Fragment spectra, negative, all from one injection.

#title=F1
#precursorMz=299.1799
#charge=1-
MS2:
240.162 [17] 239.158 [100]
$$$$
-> Tentative formulas, best first: C16H28O3P- 0.32. Precursor loses C2H4O2 to 239.158. Elutes at 4.2 min.

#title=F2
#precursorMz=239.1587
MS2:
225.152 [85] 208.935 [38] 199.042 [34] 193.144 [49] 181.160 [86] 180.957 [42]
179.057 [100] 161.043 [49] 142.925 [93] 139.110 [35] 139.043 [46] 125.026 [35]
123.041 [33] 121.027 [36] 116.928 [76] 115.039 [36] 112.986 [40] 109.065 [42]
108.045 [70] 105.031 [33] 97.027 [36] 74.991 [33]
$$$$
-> No confident match or formula. Elutes at 4.3 min.

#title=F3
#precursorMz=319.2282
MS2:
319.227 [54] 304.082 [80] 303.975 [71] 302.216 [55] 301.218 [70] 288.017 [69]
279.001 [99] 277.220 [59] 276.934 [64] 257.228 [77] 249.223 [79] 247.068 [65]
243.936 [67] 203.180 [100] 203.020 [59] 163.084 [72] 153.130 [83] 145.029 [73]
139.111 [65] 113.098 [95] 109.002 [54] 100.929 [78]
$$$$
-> Best ion formula, uncertain: C20H31O3-. Some main peaks are unassigned, so the spectrum may be mixed. Elutes at 4.9 min.

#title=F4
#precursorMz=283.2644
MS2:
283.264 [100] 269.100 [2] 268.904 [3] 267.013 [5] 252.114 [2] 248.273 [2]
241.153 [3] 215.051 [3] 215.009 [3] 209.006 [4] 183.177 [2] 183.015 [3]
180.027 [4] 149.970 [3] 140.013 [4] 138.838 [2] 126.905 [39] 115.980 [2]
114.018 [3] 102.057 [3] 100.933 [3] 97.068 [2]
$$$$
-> No annotation. Elutes at 4.9 min.

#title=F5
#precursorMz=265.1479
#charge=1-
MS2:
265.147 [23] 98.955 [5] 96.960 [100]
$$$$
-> [M-H]- of C12H26O4S; probably Dodecyl sulfate, CCCCCCCCCCCCOS(=O)(=O)O or a near isomer. Class: Organic sulfuric acids and derivatives. Confidence 0.88. Elutes at 5.1 min.
Structure candidates for C12H26O4S [M-H]-, most likely first: Dodecyl sulfate, CCCCCCCCCCCCOS(=O)(=O)O: 88% | something else: 12%
Assigned peaks: 96.960 HO4S- | 265.147 C12H25O4S- (precursor)

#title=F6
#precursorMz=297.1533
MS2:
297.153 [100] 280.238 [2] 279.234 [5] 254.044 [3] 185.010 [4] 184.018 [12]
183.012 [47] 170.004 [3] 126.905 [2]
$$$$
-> Ion C16H25O3S-, likely [M-H]- of C16H26O3S; structure open. Class: Benzene and substituted derivatives. A better scan would help confirm this. Confidence 0.92. Elutes at 5.2 min.
Structure candidates for C16H26O3S [M-H]-, most likely first: 4-decan-2-ylbenzenesulfonic acid, CCCCCCCCC(C)c1ccc(S(=O)(=O)O)cc1: 21% | 4-decan-3-ylbenzenesulfonic acid, CCCCCCCC(CC)c1ccc(S(=O)(=O)O)cc1: 5% | C10-LAS, CCCCCCC(CCC)c1ccc(S(=O)(=O)O)cc1: 4% | 4-decan-5-ylbenzenesulfonic acid, CCCCCC(CCCC)c1ccc(S(=O)(=O)O)cc1: 4% | something else: 66%
Assigned peaks: 183.012 C8H7O3S- | 297.153 C16H25O3S- (precursor)

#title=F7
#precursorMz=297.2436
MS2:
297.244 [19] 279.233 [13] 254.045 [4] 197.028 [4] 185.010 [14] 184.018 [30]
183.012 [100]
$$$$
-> Ion C18H33O3-, likely [M-H]- of C18H34O3; structure open. The spectrum may be mixed. Elutes at 5.2 min.

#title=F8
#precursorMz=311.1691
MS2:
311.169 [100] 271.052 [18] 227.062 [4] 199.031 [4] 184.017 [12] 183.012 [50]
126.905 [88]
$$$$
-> Best ion formula, uncertain: C17H27O3S-. The call may need more than this one scan. Elutes at 5.6 min.

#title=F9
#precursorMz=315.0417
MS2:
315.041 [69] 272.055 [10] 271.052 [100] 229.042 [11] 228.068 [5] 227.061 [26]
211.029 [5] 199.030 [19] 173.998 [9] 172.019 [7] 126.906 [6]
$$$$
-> Tentative formulas, best first: C10H11N4O6S- 0.65. Top candidate: [M-H]- of C10H12N4O6S. Assuming C10H11N4O6S-: assigned ions: 271.052 C9H11N4O4S-, 227.061 C8H11N4O2S-, 199.030 C6H7N4O2S-, 173.998 C4H4N3O3S-, 172.019 C5H6N3O2S-. Precursor loses CO2 to 271.052. Elutes at 5.7 min.

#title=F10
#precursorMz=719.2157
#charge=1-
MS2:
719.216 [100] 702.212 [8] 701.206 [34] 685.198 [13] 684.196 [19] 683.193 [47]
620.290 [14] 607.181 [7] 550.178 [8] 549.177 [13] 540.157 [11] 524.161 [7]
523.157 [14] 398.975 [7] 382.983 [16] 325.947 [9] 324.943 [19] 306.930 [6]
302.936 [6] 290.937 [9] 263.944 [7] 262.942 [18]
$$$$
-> Tentative formulas, best first: C33H41BrFN4O8- 0.50; C35H42BrF2N2O7- 0.50. Precursor loses H2O to 701.206, 2 H2O to 683.193. Elutes at 5.8 min.

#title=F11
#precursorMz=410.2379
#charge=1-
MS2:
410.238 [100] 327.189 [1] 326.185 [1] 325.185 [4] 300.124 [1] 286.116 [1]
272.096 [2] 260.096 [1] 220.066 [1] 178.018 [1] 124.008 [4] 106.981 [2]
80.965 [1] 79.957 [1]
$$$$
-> Tentative formulas, best first: C22H36NO4S- 0.31. Elutes at 5.9 min.

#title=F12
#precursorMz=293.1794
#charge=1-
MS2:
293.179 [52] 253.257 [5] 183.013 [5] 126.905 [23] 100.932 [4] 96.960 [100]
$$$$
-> Ion C14H29O4S-, likely [M-H]- of C14H30O4S; structure open. Class: Organic sulfuric acids and derivatives. Confidence 0.84. Elutes at 5.9 min.
Structure candidates for C14H30O4S [M-H]-, most likely first: sodium-tetradecyl-sulfate, CCCCC(CC)CCC(CC(C)C)OS(=O)(=O)O: 30% | Myristyl sulfate, CCCCCCCCCCCCCCOS(=O)(=O)O: 8% | 12-methyltridecyl hydrogen sulfate, CC(C)CCCCCCCCCCCOS(=O)(=O)O: 8% | 7-methyltridecyl hydrogen sulfate, CCCCCCC(C)CCCCCCOS(=O)(=O)O: 7% | something else: 47%
Assigned peaks: 96.960 HO4S- | 293.179 C14H29O4S- (precursor)

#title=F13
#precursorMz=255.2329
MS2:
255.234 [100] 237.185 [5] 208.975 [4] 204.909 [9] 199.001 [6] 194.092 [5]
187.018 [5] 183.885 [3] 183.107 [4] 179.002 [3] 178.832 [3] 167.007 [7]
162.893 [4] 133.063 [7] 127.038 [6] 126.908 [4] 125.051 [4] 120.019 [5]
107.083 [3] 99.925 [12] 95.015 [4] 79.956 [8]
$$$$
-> No confident match or formula. Elutes at 6.0 min.

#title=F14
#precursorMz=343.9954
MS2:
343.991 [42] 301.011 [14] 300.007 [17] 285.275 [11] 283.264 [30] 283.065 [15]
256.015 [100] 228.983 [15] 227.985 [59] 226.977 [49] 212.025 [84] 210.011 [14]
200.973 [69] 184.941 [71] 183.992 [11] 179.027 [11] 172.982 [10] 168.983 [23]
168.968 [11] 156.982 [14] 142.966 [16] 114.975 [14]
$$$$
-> Tentative formulas, best first: C8H12NO10P2- 0.34. Elutes at 6.0 min.

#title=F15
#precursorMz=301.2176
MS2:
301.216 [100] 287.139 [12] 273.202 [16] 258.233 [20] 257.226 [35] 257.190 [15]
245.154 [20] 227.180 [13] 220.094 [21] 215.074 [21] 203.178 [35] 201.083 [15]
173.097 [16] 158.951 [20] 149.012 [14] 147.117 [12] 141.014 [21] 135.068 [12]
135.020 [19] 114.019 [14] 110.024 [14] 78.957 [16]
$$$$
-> Best ion formula, uncertain: C20H29O2-. The call may need more than this one scan. Some main peaks are unassigned, so the spectrum may be mixed. Elutes at 6.0 min.

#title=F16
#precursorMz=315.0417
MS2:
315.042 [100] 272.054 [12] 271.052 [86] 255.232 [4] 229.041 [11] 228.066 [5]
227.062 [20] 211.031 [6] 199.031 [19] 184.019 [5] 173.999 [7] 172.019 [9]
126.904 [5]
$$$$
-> Tentative formulas, best first: C10H11N4O6S- 0.65. Top candidate: [M-H]- of C10H12N4O6S. Assuming C10H11N4O6S-: peaks explained: 271.052 C9H11N4O4S-, 229.041 C7H9N4O3S-, 227.062 C8H11N4O2S-, 211.031 C7H7N4O2S-, 184.019 C6H6N3O2S-, 173.999 C4H4N3O3S-, 172.019 C5H6N3O2S-. Precursor loses CO2 to 271.052, C3H2O3 to 229.041. Elutes at 6.0 min.

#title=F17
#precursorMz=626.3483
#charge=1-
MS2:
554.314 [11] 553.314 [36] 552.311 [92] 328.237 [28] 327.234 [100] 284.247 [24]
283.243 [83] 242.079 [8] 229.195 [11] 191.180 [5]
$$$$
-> A weak lead: LPC 22:6, C30H50NO7P, [M+CH3COO]-. Confidence 0.50. Elutes at 6.2 min.
Assigned peaks: 191.180 C14H23- | 229.195 C17H25- | 242.079 C7H17NO6P- | 283.243 C21H31- | 552.311 C29H47NO7P- (C3H6O2 lost)

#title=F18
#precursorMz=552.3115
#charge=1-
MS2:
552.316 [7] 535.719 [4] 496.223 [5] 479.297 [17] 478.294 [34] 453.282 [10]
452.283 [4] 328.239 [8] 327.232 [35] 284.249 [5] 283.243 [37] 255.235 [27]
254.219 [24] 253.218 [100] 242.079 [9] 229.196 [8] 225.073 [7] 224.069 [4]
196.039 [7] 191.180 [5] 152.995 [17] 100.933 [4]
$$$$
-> Tentative formulas, best first: C29H47NO7P- 0.71. Top candidate: [M-H]- of C29H48NO7P. Assuming C29H47NO7P-: assigned ions: 479.297 C27H44O5P-, 452.283 C28H38NO4-, 283.243 C21H31-, 255.235 C16H31O2-, 253.218 C16H29O2-, 242.079 C7H17NO6P-, 229.196 C17H25-, 224.069 C7H15NO5P-, 191.180 C14H23-, 152.995 C3H6O5P-. Elutes at 6.2 min.

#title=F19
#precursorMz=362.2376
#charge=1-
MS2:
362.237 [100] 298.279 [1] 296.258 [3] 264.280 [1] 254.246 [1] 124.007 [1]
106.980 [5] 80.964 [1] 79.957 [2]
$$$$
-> [M-H]- of C18H37NO4S; probably Tau-C16:0, CCCCCCCCCCCCCCCC(=O)NCCS(=O)(=O)O or a near isomer. Class: Fatty Acyls. Confidence 0.75. Elutes at 6.2 min.
Structure candidates for C18H37NO4S [M-H]-, most likely first: Tau-C16:0, CCCCCCCCCCCCCCCC(=O)NCCS(=O)(=O)O: 75% | something else: 25%
Assigned peaks: 80.964 HO3S- | 106.980 C2H3O3S- | 124.007 C2H6NO3S- | 296.258 C18H34NO2- (H2O2S lost) | 362.237 C18H36NO4S- (precursor)

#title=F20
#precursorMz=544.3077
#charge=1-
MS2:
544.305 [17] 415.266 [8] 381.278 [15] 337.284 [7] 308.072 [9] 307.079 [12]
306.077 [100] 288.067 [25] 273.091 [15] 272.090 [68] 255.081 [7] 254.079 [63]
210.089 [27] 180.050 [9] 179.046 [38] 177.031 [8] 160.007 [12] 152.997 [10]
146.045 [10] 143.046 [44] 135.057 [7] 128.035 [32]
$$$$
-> Ion C26H46N3O7S-, likely [M-H]- of C26H47N3O7S; structure open. Confidence 0.85. Elutes at 6.2 min.
Assigned peaks: 128.035 C5H6NO3- | 135.057 C7H7N2O- | 143.046 C5H7N2O3- | 146.045 C5H8NO4- | 152.997 C2H5N2O4S- | 160.007 C5H6NO3S- | 177.031 C8H5N2O3- | 179.046 C8H7N2O3- | 210.089 C9H12N3O3- | 254.079 C10H12N3O5- | 306.077 C10H16N3O6S- | 337.284 C20H37N2O2- | 415.266 C21H39N2O4S- | 544.305 C26H46N3O7S- (precursor)

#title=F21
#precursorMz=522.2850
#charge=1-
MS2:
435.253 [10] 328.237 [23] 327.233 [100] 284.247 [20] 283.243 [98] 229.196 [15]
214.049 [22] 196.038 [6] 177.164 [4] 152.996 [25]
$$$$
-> Tentative formulas, best first: C26H40N3O8- 0.09. Elutes at 6.2 min.

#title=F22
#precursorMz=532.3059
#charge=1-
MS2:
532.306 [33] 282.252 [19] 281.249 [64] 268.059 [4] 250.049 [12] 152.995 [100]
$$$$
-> Best ion formula, uncertain: C26H47NO8P-. Class: Glycerophospholipids. Confidence 0.68. Elutes at 6.3 min.
Assigned peaks: 152.995 C3H6O5P- | 281.249 C18H33O2- | 532.306 C26H47NO8P- (precursor)
